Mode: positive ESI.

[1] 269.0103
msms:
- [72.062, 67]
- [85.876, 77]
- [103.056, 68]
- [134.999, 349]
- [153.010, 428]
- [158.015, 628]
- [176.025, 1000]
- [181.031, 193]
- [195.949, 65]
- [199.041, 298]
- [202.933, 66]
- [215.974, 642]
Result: Reads as metal adduct ion. Confidence 0.51. tR 1188 s. Collision energy 35.

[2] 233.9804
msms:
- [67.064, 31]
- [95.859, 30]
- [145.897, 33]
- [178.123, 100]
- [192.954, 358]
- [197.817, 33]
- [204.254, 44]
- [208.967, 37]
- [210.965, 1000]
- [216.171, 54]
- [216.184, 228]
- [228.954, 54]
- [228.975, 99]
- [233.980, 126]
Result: Reads as inorganic or metal-containing ion. Confidence 0.80. tR 1189 s. Collision energy 35.

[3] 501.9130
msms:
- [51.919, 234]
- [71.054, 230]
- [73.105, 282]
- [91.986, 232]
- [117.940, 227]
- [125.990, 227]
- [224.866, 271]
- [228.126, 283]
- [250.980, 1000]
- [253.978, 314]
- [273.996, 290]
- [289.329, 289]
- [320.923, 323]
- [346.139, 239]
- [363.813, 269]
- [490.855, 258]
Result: Reads as inorganic or metal-containing ion. A better scan would help confirm this. Confidence 0.78. tR 1191 s. Collision energy 35.

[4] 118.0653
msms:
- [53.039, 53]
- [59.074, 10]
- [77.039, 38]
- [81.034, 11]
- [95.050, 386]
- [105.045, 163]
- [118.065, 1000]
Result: Best ion formula, uncertain: C8H8N+. tR 1192 s. Collision energy 35.

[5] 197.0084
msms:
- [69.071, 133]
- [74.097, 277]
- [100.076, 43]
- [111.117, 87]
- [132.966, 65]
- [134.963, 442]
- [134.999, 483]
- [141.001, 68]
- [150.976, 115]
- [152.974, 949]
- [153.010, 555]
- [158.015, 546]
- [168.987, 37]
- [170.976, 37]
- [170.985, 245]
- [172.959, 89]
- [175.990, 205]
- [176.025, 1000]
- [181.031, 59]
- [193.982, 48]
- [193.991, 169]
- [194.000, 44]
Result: Reads as inorganic or metal-containing ion. A better scan would help confirm this. Confidence 0.78. tR 1192 s. Collision energy 35.

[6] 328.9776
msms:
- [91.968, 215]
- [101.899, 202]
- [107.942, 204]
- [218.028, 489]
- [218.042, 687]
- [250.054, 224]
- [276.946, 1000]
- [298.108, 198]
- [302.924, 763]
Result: Reads as inorganic or metal-containing ion. A better scan would help confirm this. Confidence 0.78. tR 1192 s. Collision energy 35.

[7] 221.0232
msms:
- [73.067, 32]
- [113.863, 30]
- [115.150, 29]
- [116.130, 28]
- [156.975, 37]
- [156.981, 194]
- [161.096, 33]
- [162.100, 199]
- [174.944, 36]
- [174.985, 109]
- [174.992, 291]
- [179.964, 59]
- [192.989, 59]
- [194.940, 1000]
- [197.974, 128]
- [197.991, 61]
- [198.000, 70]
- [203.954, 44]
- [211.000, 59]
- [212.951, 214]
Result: Reads as inorganic or metal-containing ion. Confidence 0.80. tR 1192 s. Collision energy 35.

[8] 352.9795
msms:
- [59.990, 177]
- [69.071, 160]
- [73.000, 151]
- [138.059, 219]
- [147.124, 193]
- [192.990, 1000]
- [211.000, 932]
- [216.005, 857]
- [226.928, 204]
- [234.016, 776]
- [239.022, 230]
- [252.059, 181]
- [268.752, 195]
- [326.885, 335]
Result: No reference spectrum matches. No formula scored well. Fragments with one fitting formula: 147.124 C5H15N4O+, 69.071 C5H9+. tR 1194 s. Collision energy 35.

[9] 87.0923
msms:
- [53.039, 34]
- [58.066, 30]
- [70.066, 1000, "C4H8N+ (NH3 lost)"]
- [87.092, 201, "C4H11N2+ (precursor)"]
Result: Ion C4H11N2+, likely [M+H]+ of C4H10N2; structure open. Confidence 0.85. tR 1195 s. Collision energy 35.
Candidates for C4H10N2 [M+H]+, with the chance of each: 2-methylprop-1-ene-1,1-diamine, CC(C)=C(N)N (0.11); 1-imino-2-methylpropan-2-amine, CC(C)(N)C=N (0.04); but-3-ene-1,1-diamine, C=CCC(N)N (0.04); 2-(methylideneamino)propan-2-amine, C=NC(C)(C)N (0.04); pyrrolidin-3-amine, NC1CCNC1 (0.03); something else (0.74)

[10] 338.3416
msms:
- [55.055, 112, "C4H7+"]
- [57.071, 223, "C4H9+"]
- [67.055, 93, "C5H7+"]
- [69.071, 345, "C5H9+"]
- [71.086, 193, "C5H11+"]
- [81.071, 202, "C6H9+"]
- [83.086, 382, "C6H11+"]
- [93.070, 88, "C7H9+"]
- [95.086, 198, "C7H11+"]
- [97.065, 91, "C6H9O+"]
- [97.102, 238, "C7H13+"]
- [100.076, 92, "C5H10NO+"]
- [109.102, 125, "C8H13+"]
- [111.117, 134, "C8H15+"]
- [114.091, 108, "C6H12NO+"]
- [135.117, 120, "C10H15+"]
- [149.133, 93, "C11H17+"]
- [288.939, 139]
- [303.305, 133]
- [312.907, 101]
- [321.316, 266, "C22H41O+ (NH3 lost)"]
- [338.342, 1000, "C22H44NO+ (precursor)"]
Result: Probably FA 22:1 amide, C22H43NO, as [M+H]+. Confidence 0.84. tR 1195 s. Collision energy 35.

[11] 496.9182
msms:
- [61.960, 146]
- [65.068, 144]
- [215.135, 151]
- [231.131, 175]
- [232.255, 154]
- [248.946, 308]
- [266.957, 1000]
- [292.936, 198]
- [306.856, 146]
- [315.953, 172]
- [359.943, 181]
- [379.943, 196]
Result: Reads as inorganic or metal-containing ion. Confidence 0.65. tR 1196 s. Collision energy 35.

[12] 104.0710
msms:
- [53.936, 88]
- [57.034, 141, "C3H5O+ (CH5NO lost)"]
- [58.066, 1000, "C3H8N+ (CH2O2 lost)"]
- [86.061, 784, "C4H8NO+ (H2O lost)"]
- [104.071, 977, "C4H10NO2+ (precursor)"]
Result: Tentatively 3-aminoisobutanoic acid, CC(CN)C(=O)O or a related isomer (C4H9NO2, [M+H]+). Confidence 0.58. tR 1199 s. Collision energy 35.
Candidates for C4H9NO2 [M+H]+, with the chance of each: 3-aminoisobutanoic acid, CC(CN)C(=O)O (0.36); something else (0.64)

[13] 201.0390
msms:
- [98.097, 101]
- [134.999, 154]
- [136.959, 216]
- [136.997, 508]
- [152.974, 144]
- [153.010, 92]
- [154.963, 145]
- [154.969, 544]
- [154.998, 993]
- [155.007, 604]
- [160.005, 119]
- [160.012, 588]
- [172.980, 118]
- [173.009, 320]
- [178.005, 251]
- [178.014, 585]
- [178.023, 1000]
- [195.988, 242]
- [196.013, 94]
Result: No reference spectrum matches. No formula scored well. Losses from the precursor: C2H4 to 173.009, C2H6O to 154.998. Fragments with one fitting formula: 173.009 C6H5O6+. tR 1200 s. Collision energy 35.

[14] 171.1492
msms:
- [55.055, 31]
- [72.045, 409, "C3H6NO+ (C6H13N lost)"]
- [83.086, 143, "C6H11+ (C3H8N2O lost)"]
- [89.072, 590, "C3H9N2O+ (C6H10 lost)"]
- [96.053, 27]
- [100.112, 47, "C6H14N+ (C3H5NO lost)"]
- [108.081, 24]
- [125.108, 1000, "C7H13N2+ (C2H6O lost)"]
- [130.933, 75]
- [142.147, 36]
- [148.944, 94]
- [154.086, 27]
- [166.954, 38]
- [171.149, 995, "C9H19N2O+ (precursor)"]
Result: Ion C9H19N2O+, likely [M+H]+ of C9H18N2O; structure open. Confidence 0.80. The spectrum may be mixed. tR 1202 s. Collision energy 35.

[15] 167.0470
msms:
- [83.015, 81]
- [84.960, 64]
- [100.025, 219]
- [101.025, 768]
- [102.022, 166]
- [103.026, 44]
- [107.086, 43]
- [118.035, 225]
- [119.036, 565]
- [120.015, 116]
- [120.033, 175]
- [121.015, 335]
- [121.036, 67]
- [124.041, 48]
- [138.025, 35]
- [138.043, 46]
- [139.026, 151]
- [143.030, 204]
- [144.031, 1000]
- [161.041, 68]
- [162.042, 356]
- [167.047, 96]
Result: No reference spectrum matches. No formula scored well. The spectrum may be mixed. tR 1202 s. Collision energy 35.

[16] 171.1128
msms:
- [55.055, 15]
- [72.045, 247, "C3H6NO+ (C5H9NO lost)"]
- [83.086, 76, "C6H11+ (C2H4N2O2 lost)"]
- [89.072, 355, "C3H9N2O+ (C5H6O lost)"]
- [96.053, 16]
- [100.113, 29, "C6H14N+ (C2HNO2 lost)"]
- [125.108, 605, "C7H13N2+ (CH2O2 lost)"]
- [142.004, 17]
- [142.147, 17]
- [148.944, 29]
- [171.113, 1000, "C8H15N2O2+ (precursor)"]
Result: Ion C8H15N2O2+, likely [M+H]+ of C8H14N2O2; structure open. Class: Carboxylic acids and derivatives. Confidence 0.83. The spectrum may be mixed. tR 1202 s. Collision energy 35.

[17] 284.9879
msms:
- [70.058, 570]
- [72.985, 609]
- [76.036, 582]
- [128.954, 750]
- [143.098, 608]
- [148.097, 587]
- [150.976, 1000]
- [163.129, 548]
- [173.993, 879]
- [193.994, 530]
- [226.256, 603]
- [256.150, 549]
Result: Reads as inorganic or metal-containing ion. A better scan would help confirm this. Confidence 0.78. tR 1203 s. Collision energy 35.

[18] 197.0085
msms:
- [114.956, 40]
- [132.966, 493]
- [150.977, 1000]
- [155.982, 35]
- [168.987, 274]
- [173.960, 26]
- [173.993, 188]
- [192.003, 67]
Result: Reads as inorganic or metal-containing ion. Confidence 0.80. tR 1203 s. Collision energy 35.

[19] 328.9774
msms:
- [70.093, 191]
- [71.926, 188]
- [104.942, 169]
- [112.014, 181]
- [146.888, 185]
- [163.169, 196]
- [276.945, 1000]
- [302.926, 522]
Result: Reads as inorganic or metal-containing ion. Confidence 0.65. tR 1204 s. Collision energy 35.

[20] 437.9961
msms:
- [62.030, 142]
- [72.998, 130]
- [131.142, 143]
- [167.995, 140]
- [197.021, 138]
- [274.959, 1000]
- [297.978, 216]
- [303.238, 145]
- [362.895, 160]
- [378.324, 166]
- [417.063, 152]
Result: Reads as inorganic or metal-containing ion. A better scan would help confirm this. Confidence 0.78. tR 1204 s. Collision energy 35.

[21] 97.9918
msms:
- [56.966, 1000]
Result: Reads as inorganic or metal-containing ion. A better scan would help confirm this. Confidence 0.78. tR 1207 s. Collision energy 35.

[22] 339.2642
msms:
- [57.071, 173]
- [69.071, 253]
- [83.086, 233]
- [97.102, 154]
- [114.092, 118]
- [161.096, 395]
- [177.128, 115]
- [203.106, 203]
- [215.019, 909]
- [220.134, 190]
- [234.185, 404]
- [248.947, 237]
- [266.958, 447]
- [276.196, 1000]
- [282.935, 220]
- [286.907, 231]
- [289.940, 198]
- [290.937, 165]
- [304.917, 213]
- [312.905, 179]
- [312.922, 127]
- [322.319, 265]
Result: Best ion formula, uncertain: C19H35N2O3+. A better scan would help confirm this. tR 1207 s. Collision energy 35.

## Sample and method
Instrument: Q Exactive
Treatment: 13C7,15N-labelled homarine
Material: marine particulate matter on filter
Dose: 90 nM
Time: 0 hours
Setting: Puget Sound seawater, 8 m depth, summer
Latitude and longitude as deposited: 48.15 N, 123.01 W
Method: HILIC positive mode DDA
Title: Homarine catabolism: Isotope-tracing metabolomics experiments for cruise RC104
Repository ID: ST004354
